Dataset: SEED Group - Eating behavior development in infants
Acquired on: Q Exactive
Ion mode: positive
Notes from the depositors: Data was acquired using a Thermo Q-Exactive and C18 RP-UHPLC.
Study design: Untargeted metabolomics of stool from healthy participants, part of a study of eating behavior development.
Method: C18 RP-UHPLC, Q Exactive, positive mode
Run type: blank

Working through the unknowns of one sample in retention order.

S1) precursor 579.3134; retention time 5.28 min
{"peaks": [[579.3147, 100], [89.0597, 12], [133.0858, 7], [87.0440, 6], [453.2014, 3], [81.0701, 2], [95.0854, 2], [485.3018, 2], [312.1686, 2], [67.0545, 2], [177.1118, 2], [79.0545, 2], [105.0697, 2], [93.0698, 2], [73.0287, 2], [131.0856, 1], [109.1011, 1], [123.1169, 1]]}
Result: Small ions: 131.0856 C10H11+, 123.1169 C9H15+, 109.1011 C8H13+, 105.0697 C8H9+, 95.0854 C7H11+, 93.0698 C7H9+, 89.0597 C4H9O2+, 87.0440 C4H7O2+, 81.0701 C6H9+, 79.0545 C6H7+, 73.0287 C3H5O2+, 67.0545 C5H7+. Often a marker: 89.0597 (polyethylene glycol unit); isomers are possible. Formula: undetermined. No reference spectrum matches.

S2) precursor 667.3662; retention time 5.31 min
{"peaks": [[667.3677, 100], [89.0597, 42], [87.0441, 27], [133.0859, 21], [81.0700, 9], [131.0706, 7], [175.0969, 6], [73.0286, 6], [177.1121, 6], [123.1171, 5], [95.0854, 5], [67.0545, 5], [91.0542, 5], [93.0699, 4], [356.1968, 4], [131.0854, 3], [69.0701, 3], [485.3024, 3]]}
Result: Small ions: 131.0854 C10H11+, 131.0706 C6H11O3+, 123.1171 C9H15+, 95.0854 C7H11+, 93.0699 C7H9+, 91.0542 C7H7+, 89.0597 C4H9O2+, 87.0441 C4H7O2+, 81.0700 C6H9+, 73.0286 C3H5O2+, 69.0701 C5H9+, 67.0545 C5H7+. Often a marker: 89.0597 (polyethylene glycol unit); isomers are possible. Tentative formulas, best first: C33H56NaO12+, score 0.31. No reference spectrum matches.

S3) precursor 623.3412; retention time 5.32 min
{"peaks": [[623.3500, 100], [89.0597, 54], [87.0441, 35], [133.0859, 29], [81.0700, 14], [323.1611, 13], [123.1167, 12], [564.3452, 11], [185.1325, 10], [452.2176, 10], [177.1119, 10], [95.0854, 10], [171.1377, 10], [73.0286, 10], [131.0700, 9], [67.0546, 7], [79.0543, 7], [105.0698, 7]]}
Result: Small ions: 171.1377 C10H19O2+, 131.0700 C6H11O3+, 123.1167 C9H15+, 105.0698 C8H9+, 95.0854 C7H11+, 89.0597 C4H9O2+, 87.0441 C4H7O2+, 81.0700 C6H9+, 79.0543 C6H7+, 73.0286 C3H5O2+, 67.0546 C5H7+. Often a marker: 89.0597 (polyethylene glycol unit); isomers are possible. Formula: undetermined. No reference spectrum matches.

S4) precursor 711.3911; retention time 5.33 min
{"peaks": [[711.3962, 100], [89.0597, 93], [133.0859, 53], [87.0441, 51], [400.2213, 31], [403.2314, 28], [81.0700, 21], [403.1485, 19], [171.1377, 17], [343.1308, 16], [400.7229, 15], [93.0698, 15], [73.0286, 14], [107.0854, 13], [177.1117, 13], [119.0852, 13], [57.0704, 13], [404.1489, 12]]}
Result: Small ions: 171.1377 C10H19O2+, 119.0852 C9H11+, 107.0854 C8H11+, 93.0698 C7H9+, 89.0597 C4H9O2+, 87.0441 C4H7O2+, 81.0700 C6H9+, 73.0286 C3H5O2+, 57.0704 C4H9+. Often a marker: 89.0597 (polyethylene glycol unit); isomers are possible. Formula: undetermined. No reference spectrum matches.

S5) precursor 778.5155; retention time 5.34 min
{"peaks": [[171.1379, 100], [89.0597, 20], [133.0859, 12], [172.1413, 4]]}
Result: Likely CCCCCCCC(=O)OCCOCCOCCOCCOCCOCCOCCOCCOCCOCCOCCOCCOCCOCCO (C36H72O16, [M+NH4]+). Likely class: Fatty Acyls. Confidence 0.72.
Chance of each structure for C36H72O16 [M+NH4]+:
  0.72 CCCCCCCC(=O)OCCOCCOCCOCCOCCOCCOCCOCCOCCOCCOCCOCCOCCOCCO
  0.04 CCCCC(CC)C(=O)OCCOCCOCCOCCOCCOCCOCCOCCOCCOCCOCCOCCOCCOCCO
  0.24 something else
Peak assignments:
  m/z 171.1379 C10H19O2+
  m/z 89.0597 C4H9O2+

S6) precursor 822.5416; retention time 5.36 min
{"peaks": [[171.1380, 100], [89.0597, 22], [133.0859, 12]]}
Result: Likely CCCCCCCC(=O)OCCOCCOCCOCCOCCOCCOCCOCCOCCOCCOCCOCCOCCOCCOCCO (C38H76O17, [M+NH4]+). Likely class: Fatty Acyls. Confidence 0.73.
Chance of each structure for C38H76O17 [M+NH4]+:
  0.73 CCCCCCCC(=O)OCCOCCOCCOCCOCCOCCOCCOCCOCCOCCOCCOCCOCCOCCOCCO
  0.04 CCCCC(CC)C(=O)OCCOCCOCCOCCOCCOCCOCCOCCOCCOCCOCCOCCOCCOCCOCCO
  0.23 something else
Peak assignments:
  m/z 171.1380 C10H19O2+
  m/z 89.0597 C4H9O2+

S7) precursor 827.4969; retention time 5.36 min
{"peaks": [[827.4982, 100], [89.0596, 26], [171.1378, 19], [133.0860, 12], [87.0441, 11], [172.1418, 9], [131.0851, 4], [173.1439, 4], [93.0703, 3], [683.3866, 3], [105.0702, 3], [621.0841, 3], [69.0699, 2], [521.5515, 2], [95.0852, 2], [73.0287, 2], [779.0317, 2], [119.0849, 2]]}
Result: Tentatively CCCCCCCC(=O)OCCOCCOCCOCCOCCOCCOCCOCCOCCOCCOCCOCCOCCOCCOCCO (C38H76O17, [M+Na]+). Likely class: Fatty Acyls. Another ion of the same compound would help confirm this. Confidence 0.69.
Peak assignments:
  m/z 827.4982 precursor
  m/z 171.1378 C10H19O2+
  m/z 131.0851 C10H11+
  m/z 119.0849 C9H11+
  m/z 105.0702 C8H9+
  m/z 95.0852 C7H11+
  m/z 93.0703 C7H9+
  m/z 89.0596 C4H9O2+
  m/z 87.0441 C4H7O2+
  m/z 73.0287 C3H5O2+
  m/z 69.0699 C5H9+

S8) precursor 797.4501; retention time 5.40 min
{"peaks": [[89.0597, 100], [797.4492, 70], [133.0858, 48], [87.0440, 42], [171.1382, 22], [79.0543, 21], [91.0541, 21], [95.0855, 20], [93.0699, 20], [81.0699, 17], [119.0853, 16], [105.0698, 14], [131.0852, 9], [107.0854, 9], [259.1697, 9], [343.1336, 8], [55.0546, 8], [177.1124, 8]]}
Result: Ion C36H70NaO17+, likely [M+Na]+ of C36H70O17; structure open. Likely class: Carboxylic acids and derivatives. Another ion of the same compound would help confirm this. Confidence 0.88.
Peak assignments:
  m/z 797.4492 precursor
  m/z 343.1336 C23H19O3+
  m/z 259.1697 C17H23O2+
  m/z 171.1382 C10H19O2+
  m/z 131.0852 C10H11+
  m/z 119.0853 C9H11+
  m/z 107.0854 C8H11+
  m/z 105.0698 C8H9+
  m/z 95.0855 C7H11+
  m/z 93.0699 C7H9+
  m/z 91.0541 C7H7+
  m/z 89.0597 C4H9O2+
  m/z 87.0440 C4H7O2+
  m/z 81.0699 C6H9+
  m/z 79.0543 C6H7+
  m/z 55.0546 C4H7+

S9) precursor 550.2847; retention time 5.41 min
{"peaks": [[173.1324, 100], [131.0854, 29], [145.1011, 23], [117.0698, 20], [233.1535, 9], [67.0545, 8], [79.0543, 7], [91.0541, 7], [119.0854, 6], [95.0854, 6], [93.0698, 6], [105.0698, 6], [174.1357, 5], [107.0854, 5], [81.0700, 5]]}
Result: Ion C25H44NO12+, likely [M+NH4]+ of C25H40O12; structure open. Confidence 0.79.
Peak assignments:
  m/z 233.1535 C15H21O2+
  m/z 173.1324 C13H17+
  m/z 145.1011 C11H13+
  m/z 131.0854 C10H11+
  m/z 119.0854 C9H11+
  m/z 117.0698 C9H9+
  m/z 107.0854 C8H11+
  m/z 105.0698 C8H9+
  m/z 95.0854 C7H11+
  m/z 93.0698 C7H9+
  m/z 91.0541 C7H7+
  m/z 81.0700 C6H9+
  m/z 79.0543 C6H7+
  m/z 67.0545 C5H7+

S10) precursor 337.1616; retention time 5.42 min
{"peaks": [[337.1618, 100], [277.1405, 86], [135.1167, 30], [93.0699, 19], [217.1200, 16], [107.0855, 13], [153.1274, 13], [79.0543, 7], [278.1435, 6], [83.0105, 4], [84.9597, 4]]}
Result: Ion C16H26NaO6+, likely [M+Na]+ of C16H26O6; structure open. Confidence 0.74.
Chance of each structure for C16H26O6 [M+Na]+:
  0.24 CC(=O)OCC(C)C1CC(OC(C)=O)C(C)C1COC(C)=O
  0.11 CC(=O)OCC1(C)CCCC(OC(C)=O)C1(C)COC(C)=O
  0.08 CC(=O)OC1CC(C)(C(C)C)CC(OC(C)=O)C1OC(C)=O
  0.08 CC(=O)OCC(OC(C)=O)C(C)(C)C(C=C(C)C)OC(C)=O
  0.49 something else
Peak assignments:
  m/z 337.1618 precursor
  m/z 277.1405 C14H22NaO4+ (loss of C2H4O2)
  m/z 217.1200 C12H18NaO2+
  m/z 153.1274 C10H17O+
  m/z 135.1167 C10H15+
  m/z 107.0855 C8H11+
  m/z 93.0699 C7H9+
  m/z 83.0105 C2H4NaO2+
  m/z 79.0543 C6H7+

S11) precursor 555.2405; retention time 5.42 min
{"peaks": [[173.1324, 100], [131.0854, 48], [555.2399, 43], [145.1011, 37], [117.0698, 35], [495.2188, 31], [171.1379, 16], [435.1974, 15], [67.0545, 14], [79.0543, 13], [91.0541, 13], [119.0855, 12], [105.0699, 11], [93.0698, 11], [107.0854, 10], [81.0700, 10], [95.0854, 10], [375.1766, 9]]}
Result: Ion C25H40NaO12+, likely [M+Na]+ of C25H40O12; structure open. Another ion of the same compound would help confirm this. Confidence 0.73.
Peak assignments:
  m/z 555.2399 precursor
  m/z 495.2188 C23H36NaO10+ (loss of C2H4O2)
  m/z 173.1324 C13H17+
  m/z 171.1379 C10H19O2+
  m/z 145.1011 C11H13+
  m/z 131.0854 C10H11+
  m/z 119.0855 C9H11+
  m/z 117.0698 C9H9+
  m/z 107.0854 C8H11+
  m/z 105.0699 C8H9+
  m/z 95.0854 C7H11+
  m/z 93.0698 C7H9+
  m/z 91.0541 C7H7+
  m/z 81.0700 C6H9+
  m/z 79.0543 C6H7+
  m/z 67.0545 C5H7+

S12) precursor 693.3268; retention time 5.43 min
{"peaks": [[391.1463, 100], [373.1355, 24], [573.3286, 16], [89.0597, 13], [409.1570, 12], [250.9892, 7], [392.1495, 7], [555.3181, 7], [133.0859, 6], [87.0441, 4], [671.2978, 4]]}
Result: Small ions: 89.0597 C4H9O2+. Formula: undetermined. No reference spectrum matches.

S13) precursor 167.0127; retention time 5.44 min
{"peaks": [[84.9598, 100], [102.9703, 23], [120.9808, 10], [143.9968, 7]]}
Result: Reads as calcium adduct ion (CaC5H7N2O2+). Confidence 0.89.

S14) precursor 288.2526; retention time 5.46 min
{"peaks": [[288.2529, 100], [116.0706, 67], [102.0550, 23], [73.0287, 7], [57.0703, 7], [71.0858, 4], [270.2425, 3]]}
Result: [M+H]+ of C16H33NO3; probably 2-(dodecylamino)-3-hydroxybutanoic acid, CCCCCCCCCCCCNC(C(=O)O)C(C)O or a near isomer. Confidence 0.77.
Chance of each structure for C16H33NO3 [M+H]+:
  0.34 2-(dodecylamino)-3-hydroxybutanoic acid, CCCCCCCCCCCCNC(C(=O)O)C(C)O
  0.06 3-[2-hydroxydodecyl(methyl)amino]propanoic acid, CCCCCCCCCCC(O)CN(C)CCC(=O)O
  0.60 something else
Peak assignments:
  m/z 288.2529 precursor
  m/z 270.2425 C16H32NO2+ (loss of H2O)
  m/z 116.0706 C5H10NO2+
  m/z 102.0550 C4H8NO2+
  m/z 73.0287 C3H5O2+
  m/z 71.0858 C5H11+
  m/z 57.0703 C4H9+

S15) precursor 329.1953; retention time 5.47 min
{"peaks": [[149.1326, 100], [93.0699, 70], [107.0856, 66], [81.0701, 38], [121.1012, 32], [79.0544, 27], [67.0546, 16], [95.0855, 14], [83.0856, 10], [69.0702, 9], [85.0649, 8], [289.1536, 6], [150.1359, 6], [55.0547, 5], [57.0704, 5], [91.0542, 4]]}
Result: Ion C17H29O6+, likely [M+H]+ of C17H28O6; structure open. Likely class: Carboxylic acids and derivatives. Confidence 0.87.
Peak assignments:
  m/z 149.1326 C11H17+
  m/z 121.1012 C9H13+
  m/z 107.0856 C8H11+
  m/z 95.0855 C7H11+
  m/z 93.0699 C7H9+
  m/z 91.0542 C7H7+
  m/z 85.0649 C5H9O+
  m/z 83.0856 C6H11+
  m/z 81.0701 C6H9+
  m/z 79.0544 C6H7+
  m/z 69.0702 C5H9+
  m/z 67.0546 C5H7+
  m/z 57.0704 C4H9+
  m/z 55.0547 C4H7+

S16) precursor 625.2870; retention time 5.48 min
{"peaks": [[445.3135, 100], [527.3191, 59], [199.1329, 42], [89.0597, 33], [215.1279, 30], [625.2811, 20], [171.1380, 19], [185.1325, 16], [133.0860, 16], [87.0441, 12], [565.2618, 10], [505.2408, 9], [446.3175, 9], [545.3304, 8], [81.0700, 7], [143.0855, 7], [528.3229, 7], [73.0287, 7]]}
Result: Ion C26H50NaO13S+, likely [M+Na]+ of C26H50O13S; structure open. Another ion of the same compound would help confirm this. Confidence 0.79.
Peak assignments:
  m/z 625.2811 precursor
  m/z 545.3304 C26H50NaO10+ (loss of SO3)
  m/z 527.3191 C26H48NaO9+ (loss of H2O4S)
  m/z 445.3135 C22H46NaO7+
  m/z 215.1279 C11H19O4+
  m/z 199.1329 C11H19O3+
  m/z 185.1325 C14H17+
  m/z 171.1380 C10H19O2+
  m/z 143.0855 C11H11+
  m/z 89.0597 C4H9O2+
  m/z 87.0441 C4H7O2+
  m/z 81.0700 C6H9+
  m/z 73.0287 C3H5O2+

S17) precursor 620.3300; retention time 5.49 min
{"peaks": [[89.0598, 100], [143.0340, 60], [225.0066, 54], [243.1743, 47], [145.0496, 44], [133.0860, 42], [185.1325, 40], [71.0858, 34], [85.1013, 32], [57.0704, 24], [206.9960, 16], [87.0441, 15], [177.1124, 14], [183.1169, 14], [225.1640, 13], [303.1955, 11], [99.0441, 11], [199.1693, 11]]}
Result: Ion C26H54NO13S+, likely [M+NH4]+ of C26H50O13S; structure open. This scan alone may not settle the call. Confidence 0.89.
Peak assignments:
  m/z 303.1955 C19H27O3+
  m/z 243.1743 C17H23O+
  m/z 225.1640 C17H21+
  m/z 225.0066 C6H9O7S+
  m/z 206.9960 C6H7O6S+
  m/z 199.1693 C12H23O2+
  m/z 185.1325 C14H17+
  m/z 183.1169 C14H15+
  m/z 145.0496 C6H9O4+
  m/z 143.0340 C6H7O4+
  m/z 99.0441 C5H7O2+
  m/z 89.0598 C4H9O2+
  m/z 87.0441 C4H7O2+
  m/z 85.1013 C6H13+
  m/z 71.0858 C5H11+
  m/z 57.0704 C4H9+

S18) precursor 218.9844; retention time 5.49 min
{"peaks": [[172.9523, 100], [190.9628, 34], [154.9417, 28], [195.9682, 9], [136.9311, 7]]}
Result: Likely inorganic or metal-containing ion. Confidence 0.80.

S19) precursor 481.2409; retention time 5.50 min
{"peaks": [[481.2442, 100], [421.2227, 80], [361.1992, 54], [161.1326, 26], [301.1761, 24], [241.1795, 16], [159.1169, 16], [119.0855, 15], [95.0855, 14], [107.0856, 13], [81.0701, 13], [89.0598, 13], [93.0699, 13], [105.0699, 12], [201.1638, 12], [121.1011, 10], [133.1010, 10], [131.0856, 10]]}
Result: Small ions: 161.1326 C12H17+, 159.1169 C12H15+, 131.0856 C10H11+, 121.1011 C9H13+, 119.0855 C9H11+, 107.0856 C8H11+, 105.0699 C8H9+, 95.0855 C7H11+, 93.0699 C7H9+, 89.0598 C4H9O2+, 81.0701 C6H9+. Often a marker: 89.0598 (polyethylene glycol unit); isomers are possible. Tentative formulas, best first: C23H38NaO9+, score 0.22. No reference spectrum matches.

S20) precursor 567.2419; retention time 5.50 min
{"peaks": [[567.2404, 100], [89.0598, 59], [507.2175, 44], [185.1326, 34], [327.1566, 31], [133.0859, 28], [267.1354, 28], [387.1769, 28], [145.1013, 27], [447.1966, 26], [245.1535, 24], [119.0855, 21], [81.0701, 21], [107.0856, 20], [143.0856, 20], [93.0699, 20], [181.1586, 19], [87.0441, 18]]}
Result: Tentative composition C26H40NaO12+. Confidence 0.59.
Peak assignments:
  m/z 567.2404 precursor
  m/z 387.1769 C20H28NaO6+
  m/z 327.1566 C18H24NaO4+
  m/z 267.1354 C16H20NaO2+
  m/z 245.1535 C16H21O2+
  m/z 185.1326 C14H17+
  m/z 181.1586 C12H21O+
  m/z 145.1013 C11H13+
  m/z 143.0856 C11H11+
  m/z 119.0855 C9H11+
  m/z 107.0856 C8H11+
  m/z 93.0699 C7H9+
  m/z 89.0598 C4H9O2+
  m/z 87.0441 C4H7O2+
  m/z 81.0701 C6H9+

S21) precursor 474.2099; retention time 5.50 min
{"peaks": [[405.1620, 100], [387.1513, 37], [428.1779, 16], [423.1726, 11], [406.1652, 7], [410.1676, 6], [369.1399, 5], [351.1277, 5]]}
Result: Tentative composition C20H37KNO9+. Another ion of the same compound would help confirm this. Some main peaks are unassigned, so the spectrum may be mixed.

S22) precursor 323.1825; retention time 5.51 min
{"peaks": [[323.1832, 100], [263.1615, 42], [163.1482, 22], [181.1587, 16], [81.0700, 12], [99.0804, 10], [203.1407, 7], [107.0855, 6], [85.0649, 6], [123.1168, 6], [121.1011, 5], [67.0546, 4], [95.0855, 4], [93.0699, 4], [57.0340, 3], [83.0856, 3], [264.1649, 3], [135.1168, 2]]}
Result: Ion C16H28NaO5+, likely [M+Na]+ of C16H28O5; structure open. Confidence 0.78.
Peak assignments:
  m/z 323.1832 precursor
  m/z 263.1615 C14H24NaO3+ (loss of C2H4O2)
  m/z 203.1407 C12H20NaO+
  m/z 181.1587 C12H21O+
  m/z 163.1482 C12H19+
  m/z 135.1168 C10H15+
  m/z 123.1168 C9H15+
  m/z 121.1011 C9H13+
  m/z 107.0855 C8H11+
  m/z 99.0804 C6H11O+
  m/z 95.0855 C7H11+
  m/z 93.0699 C7H9+
  m/z 85.0649 C5H9O+
  m/z 83.0856 C6H11+
  m/z 81.0700 C6H9+
  m/z 67.0546 C5H7+
  m/z 57.0340 C3H5O+

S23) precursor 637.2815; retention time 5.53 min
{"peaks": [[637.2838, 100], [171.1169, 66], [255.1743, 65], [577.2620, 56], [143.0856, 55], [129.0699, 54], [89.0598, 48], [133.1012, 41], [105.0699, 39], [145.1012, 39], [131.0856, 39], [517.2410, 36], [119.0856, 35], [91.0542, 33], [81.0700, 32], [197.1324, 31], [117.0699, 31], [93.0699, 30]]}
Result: Tentative composition C30H46NaO13+. Confidence 0.56.
Peak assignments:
  m/z 637.2838 precursor
  m/z 577.2620 C28H42NaO11+ (loss of C2H4O2)
  m/z 517.2410 C26H38NaO9+
  m/z 255.1743 C18H23O+
  m/z 197.1324 C15H17+
  m/z 171.1169 C13H15+
  m/z 145.1012 C11H13+
  m/z 143.0856 C11H11+
  m/z 131.0856 C10H11+
  m/z 129.0699 C10H9+
  m/z 119.0856 C9H11+
  m/z 117.0699 C9H9+
  m/z 105.0699 C8H9+
  m/z 93.0699 C7H9+
  m/z 91.0542 C7H7+
  m/z 89.0598 C4H9O2+
  m/z 81.0700 C6H9+

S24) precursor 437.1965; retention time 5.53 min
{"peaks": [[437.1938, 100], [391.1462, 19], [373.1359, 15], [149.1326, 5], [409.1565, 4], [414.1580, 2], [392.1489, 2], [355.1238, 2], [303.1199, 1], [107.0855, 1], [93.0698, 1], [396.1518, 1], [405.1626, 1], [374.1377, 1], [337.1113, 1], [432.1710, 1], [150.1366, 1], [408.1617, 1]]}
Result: Small ions: 149.1326 C11H17+, 107.0855 C8H11+, 93.0698 C7H9+. Formula: undetermined. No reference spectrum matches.

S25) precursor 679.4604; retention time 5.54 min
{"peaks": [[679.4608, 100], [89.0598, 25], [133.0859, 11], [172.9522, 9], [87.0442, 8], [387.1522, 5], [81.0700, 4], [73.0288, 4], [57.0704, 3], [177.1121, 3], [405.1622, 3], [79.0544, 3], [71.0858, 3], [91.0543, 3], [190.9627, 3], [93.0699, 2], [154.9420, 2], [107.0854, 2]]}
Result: Tentatively PPG (11), CC(O)COC(C)COC(C)COC(C)COC(C)COC(C)COC(C)COC(C)COC(C)COC(C)COC(C)CO (C33H68O12, [M+Na]+). Another ion of the same compound would help confirm this. Confidence 0.61.
Peak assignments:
  m/z 679.4608 precursor
  m/z 107.0854 C8H11+
  m/z 93.0699 C7H9+
  m/z 91.0543 C7H7+
  m/z 89.0598 C4H9O2+
  m/z 87.0442 C4H7O2+
  m/z 81.0700 C6H9+
  m/z 79.0544 C6H7+
  m/z 73.0288 C3H5O2+
  m/z 71.0858 C5H11+
  m/z 57.0704 C4H9+
